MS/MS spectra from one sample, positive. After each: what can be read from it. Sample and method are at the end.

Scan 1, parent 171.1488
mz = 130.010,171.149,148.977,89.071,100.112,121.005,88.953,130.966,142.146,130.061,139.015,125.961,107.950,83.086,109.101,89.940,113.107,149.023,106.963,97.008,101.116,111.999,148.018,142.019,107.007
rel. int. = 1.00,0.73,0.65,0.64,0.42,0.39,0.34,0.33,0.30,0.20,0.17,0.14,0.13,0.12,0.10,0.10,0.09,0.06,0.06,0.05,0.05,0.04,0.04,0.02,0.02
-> Fragments with one fitting formula: 113.107 C6H13N2+, 109.101 C8H13+, 100.112 C6H14N+, 89.071 C3H9N2O+, 83.086 C6H11+. Observed at 528 s.

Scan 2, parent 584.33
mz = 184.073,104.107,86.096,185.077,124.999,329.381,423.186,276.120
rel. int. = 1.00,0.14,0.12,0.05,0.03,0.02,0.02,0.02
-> Fragments with one fitting formula: 104.107 C5H14NO+, 86.096 C5H12N+. Observed at 531 s.

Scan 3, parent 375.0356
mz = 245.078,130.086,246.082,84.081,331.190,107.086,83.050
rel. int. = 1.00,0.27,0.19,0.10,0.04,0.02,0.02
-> Fragments with one fitting formula: 130.086 C6H12NO2+, 84.081 C5H10N+. Observed at 535 s.

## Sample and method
Source given for the study: environmental samples
Instrument: Q Exactive
Preparation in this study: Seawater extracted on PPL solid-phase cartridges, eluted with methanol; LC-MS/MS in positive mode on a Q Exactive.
Method: positive mode
Material: seawater dissolved organic matter
Extract: PPL solid-phase extraction
Study: Marine DOM Hawaii K-Bay Survey
Accession: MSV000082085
